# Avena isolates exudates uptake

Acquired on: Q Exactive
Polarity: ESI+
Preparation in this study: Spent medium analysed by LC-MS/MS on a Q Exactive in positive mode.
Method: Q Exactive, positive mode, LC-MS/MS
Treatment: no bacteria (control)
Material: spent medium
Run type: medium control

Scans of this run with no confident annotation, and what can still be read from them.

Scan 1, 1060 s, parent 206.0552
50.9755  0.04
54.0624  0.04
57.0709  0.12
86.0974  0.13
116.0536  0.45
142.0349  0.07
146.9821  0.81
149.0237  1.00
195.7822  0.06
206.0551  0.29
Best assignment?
No confident formula. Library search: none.

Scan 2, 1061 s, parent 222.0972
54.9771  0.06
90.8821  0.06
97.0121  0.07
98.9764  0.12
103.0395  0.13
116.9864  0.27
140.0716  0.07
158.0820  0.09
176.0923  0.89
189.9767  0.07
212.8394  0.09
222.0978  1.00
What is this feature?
By mass alone: 103.0395 C4H7O3+. No confident formula. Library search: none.

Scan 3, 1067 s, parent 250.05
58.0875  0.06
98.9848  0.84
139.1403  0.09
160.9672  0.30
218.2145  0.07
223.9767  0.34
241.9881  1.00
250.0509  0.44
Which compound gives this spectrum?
Likely inorganic or metal-containing ion. Estimated probability 0.80.

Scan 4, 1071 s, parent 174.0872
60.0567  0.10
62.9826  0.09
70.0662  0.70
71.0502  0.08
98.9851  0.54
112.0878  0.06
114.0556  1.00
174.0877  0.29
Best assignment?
By mass alone: 114.0556 C5H8NO2+, 71.0502 C4H7O+, 70.0662 C4H8N+. Possible markers: 70.0662 (proline immonium). No confident formula. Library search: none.

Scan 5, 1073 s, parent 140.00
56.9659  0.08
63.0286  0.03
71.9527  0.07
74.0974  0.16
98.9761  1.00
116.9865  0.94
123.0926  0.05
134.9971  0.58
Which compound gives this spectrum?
Likely inorganic or metal-containing ion. Estimated probability 0.80.

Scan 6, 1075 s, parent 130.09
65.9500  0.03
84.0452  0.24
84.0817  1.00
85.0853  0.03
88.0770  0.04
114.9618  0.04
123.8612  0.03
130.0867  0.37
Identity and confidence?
No confident formula. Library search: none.

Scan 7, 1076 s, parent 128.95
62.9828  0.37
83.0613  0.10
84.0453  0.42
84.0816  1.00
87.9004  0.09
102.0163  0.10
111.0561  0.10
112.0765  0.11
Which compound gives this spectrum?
No confident formula. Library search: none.

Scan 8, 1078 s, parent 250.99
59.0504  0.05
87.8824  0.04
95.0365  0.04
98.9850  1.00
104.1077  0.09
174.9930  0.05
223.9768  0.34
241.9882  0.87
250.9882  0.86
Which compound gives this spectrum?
Likely inorganic or metal-containing ion. Estimated probability 0.80.

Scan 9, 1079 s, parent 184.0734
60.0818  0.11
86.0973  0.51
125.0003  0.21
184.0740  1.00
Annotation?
By mass alone: 86.0973 C5H12N+, 60.0818 C3H10N+. No confident formula. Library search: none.

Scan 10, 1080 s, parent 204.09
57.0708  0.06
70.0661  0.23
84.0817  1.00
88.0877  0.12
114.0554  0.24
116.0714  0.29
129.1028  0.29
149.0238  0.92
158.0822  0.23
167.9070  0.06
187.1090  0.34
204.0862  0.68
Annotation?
By mass alone: 88.0877 C3H10N3+, 84.0817 C5H10N+, 70.0661 C4H8N+, 57.0708 C4H9+. Possible markers: 84.0817 (lysine or pipecolate immonium), 70.0661 (proline immonium). No confident formula. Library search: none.

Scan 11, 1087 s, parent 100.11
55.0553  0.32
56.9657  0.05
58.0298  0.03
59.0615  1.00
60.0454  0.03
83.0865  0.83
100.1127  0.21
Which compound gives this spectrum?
No confident formula. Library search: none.

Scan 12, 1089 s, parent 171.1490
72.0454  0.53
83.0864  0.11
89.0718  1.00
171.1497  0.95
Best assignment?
By mass alone: 89.0718 C3H9N2O+, 83.0864 C6H11+, 72.0454 C3H6NO+. No confident formula. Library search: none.

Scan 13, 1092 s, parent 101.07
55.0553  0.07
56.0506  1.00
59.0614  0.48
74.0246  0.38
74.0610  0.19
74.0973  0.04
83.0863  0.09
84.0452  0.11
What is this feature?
By mass alone: 84.0452 C4H6NO+, 74.0610 C3H8NO+, 59.0614 C2H7N2+, 55.0553 C4H7+. No confident formula. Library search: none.

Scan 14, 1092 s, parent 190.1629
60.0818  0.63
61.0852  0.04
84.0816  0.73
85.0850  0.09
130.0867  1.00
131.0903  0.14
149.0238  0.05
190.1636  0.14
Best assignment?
Ion formula C9H21N2O2+; adduct and structure open. What was isolated is the M+1 isotope of that ion. Estimated probability 0.98.

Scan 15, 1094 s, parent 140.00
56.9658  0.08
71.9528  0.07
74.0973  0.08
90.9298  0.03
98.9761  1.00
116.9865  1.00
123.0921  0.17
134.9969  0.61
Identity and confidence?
Likely inorganic or metal-containing ion. Estimated probability 0.80.

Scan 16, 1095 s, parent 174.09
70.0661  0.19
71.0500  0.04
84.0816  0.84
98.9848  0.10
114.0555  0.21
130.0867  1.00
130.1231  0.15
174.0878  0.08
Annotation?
By mass alone: 84.0816 C5H10N+, 70.0661 C4H8N+. Possible markers: 84.0816 (lysine or pipecolate immonium), 70.0661 (proline immonium). No confident formula. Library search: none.
